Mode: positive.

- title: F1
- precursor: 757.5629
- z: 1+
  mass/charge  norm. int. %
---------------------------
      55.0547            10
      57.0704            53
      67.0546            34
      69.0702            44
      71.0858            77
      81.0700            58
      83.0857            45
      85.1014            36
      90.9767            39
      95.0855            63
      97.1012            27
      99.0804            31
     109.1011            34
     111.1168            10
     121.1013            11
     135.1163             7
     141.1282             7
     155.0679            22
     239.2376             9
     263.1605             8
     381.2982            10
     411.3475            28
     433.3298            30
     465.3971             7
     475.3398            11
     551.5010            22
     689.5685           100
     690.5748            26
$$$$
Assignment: Tentative formulas, best first: C46H77O8+ (score 0.49, explains 87%). Small ions: 135.1163 C10H15+, 121.1013 C9H13+, 111.1168 C8H15+, 109.1011 C8H13+, 99.0804 C6H11O+, 97.1012 C7H13+, 95.0855 C7H11+, 85.1014 C6H13+, 83.0857 C6H11+, 81.0700 C6H9+, 71.0858 C5H11+, 69.0702 C5H9+, 67.0546 C5H7+, 57.0704 C4H9+, 55.0547 C4H7+. tR 3.4 min.

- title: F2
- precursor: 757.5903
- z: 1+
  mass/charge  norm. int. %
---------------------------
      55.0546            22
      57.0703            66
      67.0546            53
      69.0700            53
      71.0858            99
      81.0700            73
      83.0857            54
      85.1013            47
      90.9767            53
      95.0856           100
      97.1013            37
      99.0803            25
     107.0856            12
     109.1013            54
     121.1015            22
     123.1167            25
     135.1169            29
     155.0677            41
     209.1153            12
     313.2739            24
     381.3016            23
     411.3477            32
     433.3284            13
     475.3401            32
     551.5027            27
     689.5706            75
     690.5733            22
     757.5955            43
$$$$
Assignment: Small ions: 135.1169 C10H15+, 123.1167 C9H15+, 121.1015 C9H13+, 109.1013 C8H13+, 107.0856 C8H11+, 97.1013 C7H13+, 95.0856 C7H11+, 85.1013 C6H13+, 83.0857 C6H11+, 81.0700 C6H9+, 71.0858 C5H11+, 69.0700 C5H9+, 67.0546 C5H7+, 57.0703 C4H9+, 55.0546 C4H7+. tR 3.5 min.

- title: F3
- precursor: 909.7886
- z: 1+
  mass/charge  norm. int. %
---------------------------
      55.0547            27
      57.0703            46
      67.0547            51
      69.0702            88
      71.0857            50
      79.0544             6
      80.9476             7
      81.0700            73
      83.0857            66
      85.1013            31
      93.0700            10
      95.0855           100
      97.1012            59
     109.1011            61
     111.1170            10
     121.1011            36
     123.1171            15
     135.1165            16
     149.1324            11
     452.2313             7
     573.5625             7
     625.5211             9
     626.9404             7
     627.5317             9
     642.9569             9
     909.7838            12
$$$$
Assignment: C57H106NaO6+; most likely C57H106O6 as [M+Na]+. No structure assigned. Likely class: Glycerolipids. Confidence 0.89. tR 3.8 min.
Assigned peaks: 55.0547 C4H7+; 57.0703 C4H9+; 67.0547 C5H7+; 69.0702 C5H9+; 71.0857 C5H11+; 79.0544 C6H7+; 81.0700 C6H9+; 83.0857 C6H11+; 85.1013 C6H13+; 93.0700 C7H9+; 95.0855 C7H11+; 97.1012 C7H13+; 109.1011 C8H13+; 111.1170 C8H15+; 121.1011 C9H13+; 123.1171 C9H15+; 135.1165 C10H15+; 149.1324 C11H17+; 573.5625 C39H73O2+; 909.7838 precursor

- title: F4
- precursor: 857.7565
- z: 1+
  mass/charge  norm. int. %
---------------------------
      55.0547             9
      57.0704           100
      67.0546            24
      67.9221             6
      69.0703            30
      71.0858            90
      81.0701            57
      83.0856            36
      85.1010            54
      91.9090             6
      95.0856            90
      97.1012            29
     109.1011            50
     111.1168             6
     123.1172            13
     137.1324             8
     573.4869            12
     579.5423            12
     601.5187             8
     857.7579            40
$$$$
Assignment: C53H102NaO6+; most likely C53H102O6 as [M+Na]+. No structure assigned. Likely class: Glycerolipids. Confidence 0.79. tR 3.8 min.
Assigned peaks: 55.0547 C4H7+; 57.0704 C4H9+; 67.0546 C5H7+; 69.0703 C5H9+; 71.0858 C5H11+; 81.0701 C6H9+; 83.0856 C6H11+; 85.1010 C6H13+; 95.0856 C7H11+; 97.1012 C7H13+; 109.1011 C8H13+; 111.1168 C8H15+; 123.1172 C9H15+; 137.1324 C10H17+; 573.4869 C35H66NaO4+; 601.5187 C37H70NaO4+; 857.7579 precursor

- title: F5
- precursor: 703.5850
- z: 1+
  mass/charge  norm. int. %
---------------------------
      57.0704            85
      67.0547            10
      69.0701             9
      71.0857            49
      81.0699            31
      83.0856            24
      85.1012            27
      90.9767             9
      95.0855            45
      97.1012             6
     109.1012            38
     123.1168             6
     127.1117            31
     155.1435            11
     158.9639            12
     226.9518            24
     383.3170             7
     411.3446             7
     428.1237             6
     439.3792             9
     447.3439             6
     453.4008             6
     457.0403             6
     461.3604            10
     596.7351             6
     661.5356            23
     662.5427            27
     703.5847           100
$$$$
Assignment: Tentative composition C42H80NaO6+. tR 3.9 min.
Assigned peaks: 57.0704 C4H9+; 67.0547 C5H7+; 69.0701 C5H9+; 71.0857 C5H11+; 81.0699 C6H9+; 83.0856 C6H11+; 85.1012 C6H13+; 95.0855 C7H11+; 97.1012 C7H13+; 109.1012 C8H13+; 123.1168 C9H15+; 127.1117 C8H15O+; 155.1435 C10H19O+; 383.3170 C23H43O4+; 411.3446 C23H48NaO4+; 439.3792 C27H51O4+; 447.3439 C26H48NaO4+; 461.3604 C27H50NaO4+; 661.5356 C39H74NaO6+ (loss of C3H6); 703.5847 precursor

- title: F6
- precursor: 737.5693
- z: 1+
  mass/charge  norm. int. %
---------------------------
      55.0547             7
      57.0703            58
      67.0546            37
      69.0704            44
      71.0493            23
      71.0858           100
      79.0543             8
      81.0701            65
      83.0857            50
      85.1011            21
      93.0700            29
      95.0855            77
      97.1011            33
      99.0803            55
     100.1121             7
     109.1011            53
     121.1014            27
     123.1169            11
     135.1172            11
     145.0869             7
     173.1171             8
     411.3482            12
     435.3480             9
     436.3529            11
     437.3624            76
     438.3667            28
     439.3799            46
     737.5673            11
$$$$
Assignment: Tentative composition C45H78NaO6+. tR 4.0 min.
Assigned peaks: 55.0547 C4H7+; 57.0703 C4H9+; 67.0546 C5H7+; 69.0704 C5H9+; 71.0493 C4H7O+; 71.0858 C5H11+; 79.0543 C6H7+; 81.0701 C6H9+; 83.0857 C6H11+; 85.1011 C6H13+; 93.0700 C7H9+; 95.0855 C7H11+; 97.1011 C7H13+; 99.0803 C6H11O+; 109.1011 C8H13+; 121.1014 C9H13+; 123.1169 C9H15+; 135.1172 C10H15+; 145.0869 C7H13O3+; 173.1171 C9H17O3+; 411.3482 C25H47O4+; 435.3480 C27H47O4+; 439.3799 C27H51O4+; 737.5673 precursor

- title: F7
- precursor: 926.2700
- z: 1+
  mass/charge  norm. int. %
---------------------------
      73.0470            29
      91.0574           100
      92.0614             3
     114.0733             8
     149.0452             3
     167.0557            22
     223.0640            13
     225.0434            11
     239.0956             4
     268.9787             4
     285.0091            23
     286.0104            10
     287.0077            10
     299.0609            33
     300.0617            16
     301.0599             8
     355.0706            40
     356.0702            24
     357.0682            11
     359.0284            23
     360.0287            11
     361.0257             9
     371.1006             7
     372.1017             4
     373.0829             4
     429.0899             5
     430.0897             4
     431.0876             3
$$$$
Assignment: Reads as siloxane background ion. Confidence 0.95. tR 4.0 min.

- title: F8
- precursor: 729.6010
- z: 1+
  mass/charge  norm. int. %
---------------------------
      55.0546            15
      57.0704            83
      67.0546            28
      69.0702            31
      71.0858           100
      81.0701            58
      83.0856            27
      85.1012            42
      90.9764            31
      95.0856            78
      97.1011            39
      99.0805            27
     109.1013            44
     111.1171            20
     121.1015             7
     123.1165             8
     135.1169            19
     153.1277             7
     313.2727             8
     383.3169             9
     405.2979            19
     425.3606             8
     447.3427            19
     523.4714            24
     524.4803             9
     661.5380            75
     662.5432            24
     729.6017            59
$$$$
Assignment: Tentative formulas, best first: C46H81O6+ (score 0.50, explains 88%); C41H81N2O8+ (score 0.16, explains 95%). Top candidate: [M+H]+ of C46H80O6. Under C46H81O6+: assigned ions: 661.5380 C41H73O6+, 523.4714 C33H63O4+, 425.3606 C26H49O4+, 405.2979 C25H41O4+, 383.3169 C23H43O4+, 313.2727 C19H37O3+, 153.1277 C10H17O+, 135.1169 C10H15+, 123.1165 C9H15+, 121.1015 C9H13+, 111.1171 C8H15+, 109.1013 C8H13+, 99.0805 C6H11O+, 97.1011 C7H13+, 95.0856 C7H11+, 85.1012 C6H13+, 83.0856 C6H11+, 81.0701 C6H9+, 71.0858 C5H11+, 69.0702 C5H9+, 67.0546 C5H7+, 57.0704 C4H9+, 55.0546 C4H7+. Precursor loses C5H8 to 661.5380. tR 4.1 min.

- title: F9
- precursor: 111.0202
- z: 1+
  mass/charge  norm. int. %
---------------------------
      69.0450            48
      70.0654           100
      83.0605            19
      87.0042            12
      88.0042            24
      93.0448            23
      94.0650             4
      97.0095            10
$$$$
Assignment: Not annotated. tR 4.2 min.

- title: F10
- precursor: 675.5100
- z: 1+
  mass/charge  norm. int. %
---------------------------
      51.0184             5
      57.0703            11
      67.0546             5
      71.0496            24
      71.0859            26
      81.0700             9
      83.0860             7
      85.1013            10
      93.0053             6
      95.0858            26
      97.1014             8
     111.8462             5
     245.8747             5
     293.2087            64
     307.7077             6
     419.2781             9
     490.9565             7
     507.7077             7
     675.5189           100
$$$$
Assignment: Small ions: 97.1014 C7H13+, 95.0858 C7H11+, 85.1013 C6H13+, 83.0860 C6H11+, 81.0700 C6H9+, 71.0859 C5H11+, 71.0496 C4H7O+, 67.0546 C5H7+, 57.0703 C4H9+. tR 4.3 min.

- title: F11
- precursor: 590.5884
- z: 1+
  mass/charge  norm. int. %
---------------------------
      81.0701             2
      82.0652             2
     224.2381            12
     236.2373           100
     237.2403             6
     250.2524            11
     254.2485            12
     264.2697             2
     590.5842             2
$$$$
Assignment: Tentatively the lipid Cer 39:1;O2 (C39H77NO3, [M+H-H2O]+). Confidence 0.54. tR 4.3 min.
Assigned peaks: 224.2381 C15H30N+; 236.2373 C16H30N+; 250.2524 C17H32N+; 254.2485 C16H32NO+; 590.5842 precursor

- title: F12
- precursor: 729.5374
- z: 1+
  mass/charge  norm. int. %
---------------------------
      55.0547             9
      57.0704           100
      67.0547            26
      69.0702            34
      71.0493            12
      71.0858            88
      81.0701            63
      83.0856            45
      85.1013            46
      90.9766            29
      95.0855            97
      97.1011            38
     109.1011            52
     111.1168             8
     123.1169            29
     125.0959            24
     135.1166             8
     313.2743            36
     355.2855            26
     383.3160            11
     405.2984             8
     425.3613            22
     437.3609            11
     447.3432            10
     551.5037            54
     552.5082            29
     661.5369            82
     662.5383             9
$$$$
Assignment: Small ions: 135.1166 C10H15+, 123.1169 C9H15+, 111.1168 C8H15+, 109.1011 C8H13+, 97.1011 C7H13+, 95.0855 C7H11+, 85.1013 C6H13+, 83.0856 C6H11+, 81.0701 C6H9+, 71.0858 C5H11+, 71.0493 C4H7O+, 69.0702 C5H9+, 67.0547 C5H7+, 57.0704 C4H9+, 55.0547 C4H7+. tR 4.4 min.

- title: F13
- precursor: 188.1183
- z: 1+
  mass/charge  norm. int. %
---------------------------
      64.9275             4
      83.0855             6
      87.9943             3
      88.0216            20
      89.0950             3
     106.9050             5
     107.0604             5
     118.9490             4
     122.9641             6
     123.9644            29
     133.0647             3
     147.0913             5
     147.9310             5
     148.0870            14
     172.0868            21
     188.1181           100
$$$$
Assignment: Tentative composition C11H14N3+. The call may need more than this one scan. tR 4.5 min.

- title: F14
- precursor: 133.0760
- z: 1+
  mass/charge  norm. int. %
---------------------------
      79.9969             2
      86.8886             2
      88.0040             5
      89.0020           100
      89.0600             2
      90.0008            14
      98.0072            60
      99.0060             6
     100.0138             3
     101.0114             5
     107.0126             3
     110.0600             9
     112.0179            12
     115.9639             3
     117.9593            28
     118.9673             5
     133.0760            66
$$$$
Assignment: Tentative composition C8H9N2+. Possibly formed in the source. Some main peaks are unassigned, so the spectrum may be mixed. tR 4.5 min.

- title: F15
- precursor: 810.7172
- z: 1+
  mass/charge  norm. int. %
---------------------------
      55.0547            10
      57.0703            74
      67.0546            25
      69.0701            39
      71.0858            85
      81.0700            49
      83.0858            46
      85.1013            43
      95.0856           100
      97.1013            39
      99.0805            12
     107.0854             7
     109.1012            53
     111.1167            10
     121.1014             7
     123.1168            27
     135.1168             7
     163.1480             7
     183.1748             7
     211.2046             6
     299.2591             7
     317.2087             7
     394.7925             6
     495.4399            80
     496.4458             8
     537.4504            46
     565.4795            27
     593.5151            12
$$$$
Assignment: Tentative composition C49H96NO7+. tR 4.6 min.
Assigned peaks: 55.0547 C4H7+; 57.0703 C4H9+; 67.0546 C5H7+; 69.0701 C5H9+; 71.0858 C5H11+; 81.0700 C6H9+; 83.0858 C6H11+; 85.1013 C6H13+; 95.0856 C7H11+; 97.1013 C7H13+; 99.0805 C6H11O+; 107.0854 C8H11+; 109.1012 C8H13+; 111.1167 C8H15+; 121.1014 C9H13+; 123.1168 C9H15+; 135.1168 C10H15+; 163.1480 C12H19+; 183.1748 C12H23O+; 211.2046 C14H27O+; 299.2591 C18H35O3+; 495.4399 C31H59O4+; 537.4504 C33H61O5+; 593.5151 C37H69O5+

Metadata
Instrument: Q Exactive
Run details: method: C18 RP-UHPLC positive, Q Exactive; run type: blank
Data set: cheese cultures - Jan 2018
Tags: cheese, bacteria, fungi, untargeted
Repository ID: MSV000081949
